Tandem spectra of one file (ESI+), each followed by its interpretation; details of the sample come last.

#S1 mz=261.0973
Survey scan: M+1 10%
• 98.035 (17) C3H4N3O+
• 113.059 (15)
• 114.067 (100) C4H8N3O+
• 118.065 (33) C8H8N+
What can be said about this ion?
Ion C12H13N4O3+, likely [M+H]+ of C12H12N4O3; structure open. This scan alone may not settle the call. Estimated probability 0.77. Retention time: 7.3 min. CE 53.
Structure candidates for C12H12N4O3 [M+H]+, most likely first: Cn1c(N)nc(O)c1C1(O)C(=O)Nc2ccccc21 (0.12); something else (0.88)

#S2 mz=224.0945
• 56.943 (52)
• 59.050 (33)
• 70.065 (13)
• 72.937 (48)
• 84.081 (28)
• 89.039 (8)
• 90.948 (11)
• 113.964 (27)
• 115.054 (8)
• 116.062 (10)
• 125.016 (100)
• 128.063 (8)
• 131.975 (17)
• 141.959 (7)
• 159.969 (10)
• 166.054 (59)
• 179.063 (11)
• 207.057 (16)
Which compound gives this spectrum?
Not annotated. The spectrum may be mixed. Retention time: 7.3 min. CE 53.

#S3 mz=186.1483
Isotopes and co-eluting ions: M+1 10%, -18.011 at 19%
• 55.055 (29) C4H7+
• 58.066 (70) C3H8N+
• 62.929 (100)
• 70.065 (81) C4H8N+
• 84.885 (22)
• 100.085 (26)
• 111.081 (30) C7H11O+
• 116.953 (26)
• 121.101 (42) C9H13+
• 121.966 (50)
• 153.990 (22)
• 168.139 (73) C10H18NO+
• 186.149 (68) precursor
Which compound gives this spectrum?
Ion C10H20NO2+, likely [M+H]+ of C10H19NO2; structure open. Estimated probability 0.73. Retention time: 7.3 min. CE 53.

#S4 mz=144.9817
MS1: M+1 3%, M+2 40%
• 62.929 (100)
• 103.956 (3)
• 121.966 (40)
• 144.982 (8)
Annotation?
Reads as inorganic or metal-containing ion. Estimated probability 0.80. Retention time: 7.4 min. CE 53.

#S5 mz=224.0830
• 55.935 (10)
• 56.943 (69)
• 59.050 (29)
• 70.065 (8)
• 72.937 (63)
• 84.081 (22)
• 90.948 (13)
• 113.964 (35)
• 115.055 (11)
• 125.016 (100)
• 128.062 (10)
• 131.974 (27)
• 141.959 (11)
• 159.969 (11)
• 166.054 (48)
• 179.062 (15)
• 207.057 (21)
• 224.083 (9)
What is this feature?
Unknown. The spectrum may be mixed. Retention time: 7.4 min. CE 53.

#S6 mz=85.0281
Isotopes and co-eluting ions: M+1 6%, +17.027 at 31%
• 57.034 (13) C3H5O+
• 57.821 (3)
• 61.559 (4)
• 73.006 (4)
• 85.029 (100) precursor
What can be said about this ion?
The ion is C4H5O2+. This scan alone may not settle the call. Estimated probability 0.98. Retention time: 7.4 min. CE 53.
Structure candidates for C4H4O2 [M+H]+, most likely first: 2(5H)-Furanone, O=C1C=CCO1 (0.08); 3-methylcyclopropane-1,2-dione, CC1C(=O)C1=O (0.05); something else (0.87)

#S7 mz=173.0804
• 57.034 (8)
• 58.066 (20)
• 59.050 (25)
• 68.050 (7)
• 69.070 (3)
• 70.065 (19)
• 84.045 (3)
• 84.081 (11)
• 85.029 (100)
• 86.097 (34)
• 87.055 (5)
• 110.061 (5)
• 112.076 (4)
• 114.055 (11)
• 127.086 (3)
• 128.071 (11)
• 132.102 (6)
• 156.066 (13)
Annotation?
Unassigned. The spectrum may be mixed. Retention time: 7.4 min. CE 53.

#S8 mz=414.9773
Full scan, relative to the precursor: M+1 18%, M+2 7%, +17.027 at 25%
• 65.039 (21) C5H5+
• 81.034 (17) C5H5O+
• 91.055 (53) C7H7+
• 128.062 (17) C10H8+•
• 131.049 (7) C9H7O+
• 137.024 (23) C7H5O3+
• 141.070 (5) C11H9+
• 152.063 (41) C12H8+•
• 153.070 (12) C12H9+
• 169.066 (6) C12H9O+
• 181.065 (18) C13H9O+
• 184.053 (5)
• 197.060 (8) C13H9O2+
• 199.076 (12) C13H11O2+
• 255.066 (100)
• 255.093 (6)
• 335.022 (6)
• 414.980 (32) precursor
Annotation?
The ion is C15H11O10S2+. Class: Isoflavonoids. Estimated probability 0.97. Retention time: 7.4 min. CE 53.

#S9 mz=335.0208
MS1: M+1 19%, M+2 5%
• 55.018 (5) C3H3O+
• 65.039 (27) C5H5+
• 68.997 (6) C3HO2+
• 81.034 (17) C5H5O+
• 91.054 (49) C7H7+
• 115.055 (7) C9H7+
• 128.062 (17) C10H8+•
• 137.024 (26) C7H5O3+
• 141.070 (6) C11H9+
• 152.063 (44) C12H8+•
• 153.070 (13) C12H9+
• 155.061 (4)
• 169.065 (7) C12H9O+
• 181.065 (16) C13H9O+
• 197.061 (6) C13H9O2+
• 199.076 (14) C13H11O2+
• 255.066 (100) C15H11O4+
• 335.023 (33) precursor
What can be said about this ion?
Ion C15H11O7S+, likely [M+H]+ of C15H10O7S; structure open. Class: Isoflavonoids. Estimated probability 0.76. Retention time: 7.4 min. CE 53.
Structure candidates for C15H10O7S [M+H]+, most likely first: Daidzein 4'-sulfate, O=c1c(-c2ccc(OS(=O)(=O)O)cc2)coc2cc(O)ccc12 (0.18); something else (0.82)

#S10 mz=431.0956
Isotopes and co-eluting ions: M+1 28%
• 65.039 (17) C5H5+
• 68.997 (4) C3HO2+
• 81.034 (8) C5H5O+
• 91.055 (41) C7H7+
• 91.952 (8)
• 104.957 (4)
• 128.053 (5)
• 128.063 (12) C10H8+•
• 131.050 (5) C9H7O+
• 136.905 (4)
• 137.024 (18) C7H5O3+
• 152.062 (25) C12H8+•
• 153.070 (12) C12H9+
• 181.065 (19) C13H9O+
• 199.076 (9) C13H11O2+
• 255.066 (100) C15H11O4+
• 261.104 (5)
• 431.099 (26) precursor
Best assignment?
Tentatively daidzein-7-o-glucuronide, O=C(O)C1OC(Oc2ccc3c(=O)c(-c4ccc(O)cc4)coc3c2)C(O)C(O)C1O or a related isomer (C21H18O10, [M+H]+). Estimated probability 0.53. Retention time: 7.5 min. CE 53.
Structure candidates for C21H18O10 [M+H]+, most likely first: daidzein-7-o-glucuronide, O=C(O)C1OC(Oc2ccc3c(=O)c(-c4ccc(O)cc4)coc3c2)C(O)C(O)C1O (0.53); Daidzein 4'-O-glucuronide, O=C(O)C1OC(Oc2ccc(-c3coc4cc(O)ccc4c3=O)cc2)C(O)C(O)C1O (0.05); O=C(Oc1ccc2c(=O)c(-c3ccc(O)cc3)coc2c1)C1OC(O)C(O)C(O)C1O (0.03); something else (0.39)

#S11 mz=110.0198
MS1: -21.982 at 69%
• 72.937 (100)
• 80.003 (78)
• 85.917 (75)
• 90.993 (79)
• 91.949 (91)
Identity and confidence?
Reads as inorganic or metal-containing ion. Estimated probability 0.65. Retention time: 7.5 min. CE 53.

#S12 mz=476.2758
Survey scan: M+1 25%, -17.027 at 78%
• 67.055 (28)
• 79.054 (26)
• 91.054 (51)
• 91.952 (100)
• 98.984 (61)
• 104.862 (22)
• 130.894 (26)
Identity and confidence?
Unknown. Retention time: 7.5 min. CE 53.

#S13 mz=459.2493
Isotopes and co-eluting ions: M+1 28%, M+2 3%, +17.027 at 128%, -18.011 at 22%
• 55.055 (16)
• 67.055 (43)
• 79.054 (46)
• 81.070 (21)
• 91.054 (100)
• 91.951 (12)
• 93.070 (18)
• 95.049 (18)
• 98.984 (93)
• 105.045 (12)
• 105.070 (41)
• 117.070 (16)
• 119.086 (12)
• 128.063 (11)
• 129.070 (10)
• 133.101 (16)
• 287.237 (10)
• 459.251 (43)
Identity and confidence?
Ranked ion formulas (unconfirmed): C23H40O7P+ (87% of fragment height); C28H36NaO4+ (87% of fragment height). Top candidate: [M+H]+ of C23H39O7P. Assuming C23H40O7P+: fragments: 287.237 C20H31O+, 133.101 C10H13+, 129.070 C10H9+, 119.086 C9H11+, 117.070 C9H9+, 105.070 C8H9+, 98.984 H4O4P+, 95.049 C6H7O+, 93.070 C7H9+, 91.054 C7H7+, 81.070 C6H9+, 79.054 C6H7+, 67.055 C5H7+, 55.055 C4H7+. Retention time: 7.5 min. CE 53.

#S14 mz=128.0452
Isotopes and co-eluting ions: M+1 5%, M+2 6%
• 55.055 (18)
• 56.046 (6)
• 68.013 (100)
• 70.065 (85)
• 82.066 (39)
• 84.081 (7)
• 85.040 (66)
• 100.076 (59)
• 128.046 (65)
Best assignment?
Ion C4H6N3O2+, likely [M+H]+ of C4H5N3O2; structure open. Retention time: 7.6 min. CE 53.

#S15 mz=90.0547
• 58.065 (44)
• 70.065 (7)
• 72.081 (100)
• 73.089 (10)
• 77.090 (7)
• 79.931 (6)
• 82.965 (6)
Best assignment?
The ion is C3H8NO2+. Retention time: 7.6 min. CE 53.

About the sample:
Species: Rattus norvegicus
Instrument: Thermo Q Exactive Orbitrap
Sample: dose: 15 mg/kg/day; material: serum; time: 3 weeks treatment; health: control (group housed); treatment: fluoxetine; group: Control
Study: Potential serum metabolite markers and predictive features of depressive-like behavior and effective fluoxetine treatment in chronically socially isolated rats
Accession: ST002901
